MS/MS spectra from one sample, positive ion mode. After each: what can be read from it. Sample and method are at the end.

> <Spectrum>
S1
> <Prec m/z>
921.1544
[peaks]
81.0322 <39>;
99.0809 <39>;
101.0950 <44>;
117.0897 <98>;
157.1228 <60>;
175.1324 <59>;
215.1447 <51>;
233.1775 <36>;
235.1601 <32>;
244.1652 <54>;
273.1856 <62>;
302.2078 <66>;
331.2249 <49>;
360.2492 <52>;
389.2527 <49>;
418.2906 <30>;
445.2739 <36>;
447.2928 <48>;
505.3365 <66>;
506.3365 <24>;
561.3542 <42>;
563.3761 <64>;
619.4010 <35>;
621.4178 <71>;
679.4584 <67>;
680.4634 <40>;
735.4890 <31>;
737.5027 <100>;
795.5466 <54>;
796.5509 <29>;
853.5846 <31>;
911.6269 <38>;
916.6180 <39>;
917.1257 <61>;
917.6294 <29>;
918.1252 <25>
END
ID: By mass alone: 157.1228 C9H17O2+, 99.0809 C6H11O+. Retention 549 s.

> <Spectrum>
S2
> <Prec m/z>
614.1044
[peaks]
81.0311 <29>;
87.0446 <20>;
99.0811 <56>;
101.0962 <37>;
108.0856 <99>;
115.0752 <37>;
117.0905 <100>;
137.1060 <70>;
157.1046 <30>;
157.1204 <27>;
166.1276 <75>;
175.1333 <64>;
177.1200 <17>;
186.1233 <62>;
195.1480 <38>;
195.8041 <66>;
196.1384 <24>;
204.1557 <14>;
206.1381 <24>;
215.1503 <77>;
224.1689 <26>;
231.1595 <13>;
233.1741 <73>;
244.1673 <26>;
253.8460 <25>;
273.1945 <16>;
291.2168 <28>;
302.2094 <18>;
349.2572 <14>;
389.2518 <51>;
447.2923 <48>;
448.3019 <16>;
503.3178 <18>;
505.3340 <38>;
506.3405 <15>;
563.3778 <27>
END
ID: By mass alone: 101.0962 C6H13O+, 99.0811 C6H11O+, 87.0446 C4H7O2+. Retention 550 s.

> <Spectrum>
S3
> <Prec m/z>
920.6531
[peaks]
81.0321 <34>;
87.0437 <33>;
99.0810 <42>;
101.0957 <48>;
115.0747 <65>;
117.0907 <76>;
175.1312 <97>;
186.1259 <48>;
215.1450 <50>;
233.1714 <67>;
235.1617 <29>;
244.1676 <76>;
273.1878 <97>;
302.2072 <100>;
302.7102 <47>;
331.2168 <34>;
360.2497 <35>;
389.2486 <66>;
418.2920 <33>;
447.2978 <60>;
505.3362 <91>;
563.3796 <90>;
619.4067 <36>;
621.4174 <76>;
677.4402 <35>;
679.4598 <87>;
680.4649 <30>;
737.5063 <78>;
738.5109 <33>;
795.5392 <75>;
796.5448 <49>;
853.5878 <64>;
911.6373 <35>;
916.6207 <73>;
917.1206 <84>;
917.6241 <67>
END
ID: By mass alone: 99.0810 C6H11O+, 87.0437 C4H7O2+. Retention 550 s.

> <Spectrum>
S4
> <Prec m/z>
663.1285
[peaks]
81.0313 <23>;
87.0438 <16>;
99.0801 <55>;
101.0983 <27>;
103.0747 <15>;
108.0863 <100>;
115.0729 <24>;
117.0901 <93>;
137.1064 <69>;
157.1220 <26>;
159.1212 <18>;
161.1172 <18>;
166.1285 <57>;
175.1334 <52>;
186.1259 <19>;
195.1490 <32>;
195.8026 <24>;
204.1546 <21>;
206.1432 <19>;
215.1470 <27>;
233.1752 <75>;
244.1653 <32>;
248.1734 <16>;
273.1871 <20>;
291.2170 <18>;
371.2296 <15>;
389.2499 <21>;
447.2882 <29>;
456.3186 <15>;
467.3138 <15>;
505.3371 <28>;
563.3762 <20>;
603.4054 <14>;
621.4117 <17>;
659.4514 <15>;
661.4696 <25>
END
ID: By mass alone: 161.1172 C8H17O3+, 87.0438 C4H7O2+. Retention 552 s.

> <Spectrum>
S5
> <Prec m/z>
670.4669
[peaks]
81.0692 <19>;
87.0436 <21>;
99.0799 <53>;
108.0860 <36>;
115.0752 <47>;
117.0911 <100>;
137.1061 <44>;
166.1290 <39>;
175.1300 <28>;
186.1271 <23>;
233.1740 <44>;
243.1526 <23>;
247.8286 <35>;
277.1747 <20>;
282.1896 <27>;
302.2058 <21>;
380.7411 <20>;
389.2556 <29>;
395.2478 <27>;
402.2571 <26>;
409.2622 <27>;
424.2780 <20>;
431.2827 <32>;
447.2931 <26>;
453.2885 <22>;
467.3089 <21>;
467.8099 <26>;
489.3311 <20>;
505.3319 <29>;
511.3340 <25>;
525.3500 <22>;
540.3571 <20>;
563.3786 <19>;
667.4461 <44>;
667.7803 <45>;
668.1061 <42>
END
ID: By mass alone: 117.0911 C6H13O2+, 87.0436 C4H7O2+. Retention 553 s.

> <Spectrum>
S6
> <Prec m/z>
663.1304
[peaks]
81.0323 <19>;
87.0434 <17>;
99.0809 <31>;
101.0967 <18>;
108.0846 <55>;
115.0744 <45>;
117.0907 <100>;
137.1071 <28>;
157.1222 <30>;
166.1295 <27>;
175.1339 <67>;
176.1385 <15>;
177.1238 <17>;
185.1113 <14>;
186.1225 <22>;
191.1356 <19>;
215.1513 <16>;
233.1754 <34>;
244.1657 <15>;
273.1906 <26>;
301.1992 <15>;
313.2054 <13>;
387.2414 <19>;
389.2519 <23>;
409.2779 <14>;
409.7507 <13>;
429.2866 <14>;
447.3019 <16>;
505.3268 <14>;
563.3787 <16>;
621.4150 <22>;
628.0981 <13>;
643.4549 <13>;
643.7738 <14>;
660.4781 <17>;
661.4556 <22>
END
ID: By mass alone: 137.1071 C8H13N2+, 101.0967 C6H13O+, 99.0809 C6H11O+, 87.0434 C4H7O2+. Retention 551 s.

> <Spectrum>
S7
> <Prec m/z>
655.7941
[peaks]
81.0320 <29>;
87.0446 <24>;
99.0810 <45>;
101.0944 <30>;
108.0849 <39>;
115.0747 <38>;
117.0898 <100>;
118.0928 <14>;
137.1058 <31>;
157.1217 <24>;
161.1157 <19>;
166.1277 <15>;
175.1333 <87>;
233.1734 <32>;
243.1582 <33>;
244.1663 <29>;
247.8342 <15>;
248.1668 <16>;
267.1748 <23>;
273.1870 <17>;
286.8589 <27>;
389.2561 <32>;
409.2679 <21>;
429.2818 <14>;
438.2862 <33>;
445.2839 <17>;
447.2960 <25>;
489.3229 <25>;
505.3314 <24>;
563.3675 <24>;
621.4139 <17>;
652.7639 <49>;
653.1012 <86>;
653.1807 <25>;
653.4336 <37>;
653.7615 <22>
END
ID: By mass alone: 99.0810 C6H11O+, 87.0446 C4H7O2+. Retention 553 s.

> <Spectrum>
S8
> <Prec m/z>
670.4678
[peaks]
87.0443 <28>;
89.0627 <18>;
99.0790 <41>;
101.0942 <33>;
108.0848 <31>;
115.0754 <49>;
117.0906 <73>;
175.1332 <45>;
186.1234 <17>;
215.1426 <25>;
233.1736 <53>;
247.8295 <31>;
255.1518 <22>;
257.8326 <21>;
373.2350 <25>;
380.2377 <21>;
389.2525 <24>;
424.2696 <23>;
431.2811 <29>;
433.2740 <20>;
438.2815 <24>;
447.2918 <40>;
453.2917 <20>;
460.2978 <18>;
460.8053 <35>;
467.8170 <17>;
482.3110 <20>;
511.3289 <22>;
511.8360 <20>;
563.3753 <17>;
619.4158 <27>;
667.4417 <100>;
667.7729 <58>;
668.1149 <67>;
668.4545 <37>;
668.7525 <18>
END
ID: By mass alone: 115.0754 C6H11O2+, 87.0443 C4H7O2+. Retention 550 s.
